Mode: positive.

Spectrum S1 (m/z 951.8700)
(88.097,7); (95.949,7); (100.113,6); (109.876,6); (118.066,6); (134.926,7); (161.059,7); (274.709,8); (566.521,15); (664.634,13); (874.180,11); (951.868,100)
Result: The ion is C61H116NaO5+. This ion alone may not settle the call.

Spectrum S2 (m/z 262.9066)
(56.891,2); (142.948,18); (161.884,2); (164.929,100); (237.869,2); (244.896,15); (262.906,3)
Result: Reads as inorganic or metal-containing ion.

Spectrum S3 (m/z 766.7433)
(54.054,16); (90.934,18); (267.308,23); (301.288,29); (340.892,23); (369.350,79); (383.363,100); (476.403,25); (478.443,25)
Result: Tentative composition C52H96NO2+.

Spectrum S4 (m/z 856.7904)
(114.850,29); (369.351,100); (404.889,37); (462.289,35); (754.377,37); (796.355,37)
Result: A weak lead: CE 32:5, C59H98O2, [M+NH4]+. Some main peaks are unassigned, so the spectrum may be mixed.

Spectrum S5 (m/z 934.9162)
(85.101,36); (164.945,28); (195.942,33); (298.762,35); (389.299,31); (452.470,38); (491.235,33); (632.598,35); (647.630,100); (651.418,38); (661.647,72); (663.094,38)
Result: Ion C60H120NO5+, likely [M+NH4]+ of C60H116O5; structure open. Some main peaks are unassigned, so the spectrum may be mixed.

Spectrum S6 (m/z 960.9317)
(127.076,32) <C7H11O2+>; (673.646,100) <C45H85O3+>; (687.659,75); (760.120,40)
Result: Tentative composition C62H122NO5+.

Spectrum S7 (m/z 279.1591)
(57.070,20) <C4H9+>; (149.023,100) <C8H5O3+>; (164.929,5); (167.034,3); (205.085,2); (209.081,2); (223.096,2)
Result: [M+H]+ of C16H22O4; a weak lead is Dibutyl phthalate, CCCCOC(=O)c1ccccc1C(=O)OCCCC or something close to it. Likely class: Benzene and substituted derivatives.
Candidates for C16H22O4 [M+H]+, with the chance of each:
Dibutyl phthalate, CCCCOC(=O)c1ccccc1C(=O)OCCCC, p=0.55
Diisobutyl phthalate, CC(C)COC(=O)c1ccccc1C(=O)OCC(C)C, p=0.11
something else, p=0.34

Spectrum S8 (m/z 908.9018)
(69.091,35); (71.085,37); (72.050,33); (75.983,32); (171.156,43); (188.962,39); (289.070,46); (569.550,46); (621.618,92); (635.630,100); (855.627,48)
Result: Tentative composition C58H118NO5+. Some main peaks are unassigned, so the spectrum may be mixed.

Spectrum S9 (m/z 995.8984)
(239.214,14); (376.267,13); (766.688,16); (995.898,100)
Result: The ion is C63H120NaO6+. This ion alone may not settle the call.

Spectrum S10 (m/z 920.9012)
(71.085,37) <C5H11+>; (78.992,15); (85.101,20) <C6H13+>; (202.029,16); (320.793,18); (621.615,21) <C41H81O3+>; (647.632,100) <C43H83O3+>
Result: Tentative composition C59H118NO5+.

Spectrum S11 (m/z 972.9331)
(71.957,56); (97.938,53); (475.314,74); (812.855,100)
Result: Tentative composition C63H122NO5+. Some main peaks are unassigned, so the spectrum may be mixed.

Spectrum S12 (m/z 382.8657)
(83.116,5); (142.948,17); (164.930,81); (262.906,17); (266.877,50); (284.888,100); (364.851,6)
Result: Reads as inorganic or metal-containing ion.

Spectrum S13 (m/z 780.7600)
(71.955,4); (80.080,5); (109.880,5); (111.116,6) <C8H15+>; (123.117,5) <C9H15+>; (135.117,5) <C10H15+>; (149.132,9) <C11H17+>; (161.133,5) <C12H17+>; (170.983,5); (203.178,6) <C15H23+>; (243.210,9) <C18H27+>; (369.350,100) <C27H45+>
Result: Probably CE 26:1, C53H94O2, as [M+NH4]+.

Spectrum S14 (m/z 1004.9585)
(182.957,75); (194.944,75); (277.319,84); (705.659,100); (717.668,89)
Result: Tentative composition C64H126NO6+. Some main peaks are unassigned, so the spectrum may be mixed.

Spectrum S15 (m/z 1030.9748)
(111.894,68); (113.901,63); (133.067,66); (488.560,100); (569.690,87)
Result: Tentative composition C66H128NO6+. Some main peaks are unassigned, so the spectrum may be mixed.

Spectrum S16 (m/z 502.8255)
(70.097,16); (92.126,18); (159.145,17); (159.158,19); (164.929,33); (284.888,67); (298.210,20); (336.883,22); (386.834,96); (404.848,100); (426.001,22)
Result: Reads as inorganic or metal-containing ion.

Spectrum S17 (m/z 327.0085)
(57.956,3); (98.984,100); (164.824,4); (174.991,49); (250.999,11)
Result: Tentative composition C9H19Cl3O4P+.
Candidates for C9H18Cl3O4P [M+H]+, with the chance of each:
Tris(2-chloropropyl) phosphate, CC(Cl)COP(=O)(OCC(C)Cl)OCC(C)Cl, p=0.39
Tris(1-chloro-2-propyl)phosphate, CC(CCl)OP(=O)(OC(C)CCl)OC(C)CCl, p=0.17
bis(1-chloropropan-2-yl) 2-chloropropyl phosphate, CC(Cl)COP(=O)(OC(C)CCl)OC(C)CCl, p=0.06
1-chloropropan-2-yl bis(2-chloropropyl) phosphate, CC(Cl)COP(=O)(OCC(C)Cl)OC(C)CCl, p=0.04
Tris(3-chloropropyl) phosphate, O=P(OCCCCl)(OCCCCl)OCCCCl, p=0.04
something else, p=0.30

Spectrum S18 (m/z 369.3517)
(71.086,9) <C5H11+>; (81.069,8) <C6H9+>; (83.085,7) <C6H11+>; (84.100,8); (95.085,14) <C7H11+>; (109.101,14) <C8H13+>; (135.116,19) <C10H15+>; (137.132,10) <C10H17+>; (147.116,21) <C11H15+>; (149.132,11) <C11H17+>; (161.133,20) <C12H17+>; (175.148,8) <C13H19+>; (196.974,7); (201.162,6) <C15H21+>; (215.180,8); (254.901,8); (294.956,7); (369.351,100) <precursor>
Result: [M+H-2H2O]+ of C27H48O2; a weak lead is 5-beta-cholestan-3-beta,6-beta-diol, CC(C)CCCC(C)C1CCC2C3CC(O)C4CC(O)CCC4(C)C3CCC12C or something close to it.

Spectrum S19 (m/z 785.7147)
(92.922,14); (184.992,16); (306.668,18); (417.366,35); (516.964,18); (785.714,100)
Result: The ion is C53H94NaO2+. This ion alone may not settle the call.

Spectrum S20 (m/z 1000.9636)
(97.101,26) <C7H13+>; (420.984,27); (494.754,27); (701.676,100) <C47H89O3+>
Result: Tentative composition C65H126NO5+.

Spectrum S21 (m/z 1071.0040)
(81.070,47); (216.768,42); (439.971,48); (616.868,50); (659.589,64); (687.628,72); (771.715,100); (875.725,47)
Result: The ion is C69H132NO6+.

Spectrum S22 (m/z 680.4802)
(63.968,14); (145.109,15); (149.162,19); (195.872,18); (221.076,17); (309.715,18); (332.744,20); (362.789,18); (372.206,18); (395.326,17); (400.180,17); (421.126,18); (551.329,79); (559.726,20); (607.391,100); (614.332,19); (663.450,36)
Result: [M+NH4]+ of C42H63O4P, probably Tris(2,4-di-tert-butylphenyl)phosphate, CC(C)(C)c1ccc(OP(=O)(Oc2ccc(C(C)(C)C)cc2C(C)(C)C)Oc2ccc(C(C)(C)C)cc2C(C)(C)C)c(C(C)(C)C)c1.

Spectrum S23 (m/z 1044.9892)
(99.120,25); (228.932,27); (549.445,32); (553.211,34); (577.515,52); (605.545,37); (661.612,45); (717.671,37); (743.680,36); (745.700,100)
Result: The ion is C67H130NO6+.

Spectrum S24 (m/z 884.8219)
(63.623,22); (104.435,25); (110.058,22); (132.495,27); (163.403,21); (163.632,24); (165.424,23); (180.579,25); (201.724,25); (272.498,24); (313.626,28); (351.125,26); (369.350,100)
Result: Probably CE 34:5, C61H102O2, as [M+NH4]+. Some main peaks are unassigned, so the spectrum may be mixed.

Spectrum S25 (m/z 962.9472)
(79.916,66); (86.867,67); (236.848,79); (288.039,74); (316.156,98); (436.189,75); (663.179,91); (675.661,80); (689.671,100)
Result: Tentative composition C62H124NO5+. Some main peaks are unassigned, so the spectrum may be mixed.

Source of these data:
Organism or sample type: Homo sapiens
Mass spectrometer: Thermo Q Exactive Orbitrap
Preparation in this study: Monophasic extraction of cell plates with butanol-methanol 1:1; reversed-phase Acquity CSH C18 (100 x 2.1 mm, 1.7 um) on Q Exactive Orbitrap, positive mode.
Genotype: empty vector control
Material: prostate cancer cells
Extract: butanol-methanol 1:1
Strain: CWR22res
This injection: chromatography: Reversed phase; Acquity CSH C18 (100 x 2.1mm, 1.7um)
Study: THEM6-mediated lipid remodelling sustains stress resistance in cancer (Part 3)
Accession: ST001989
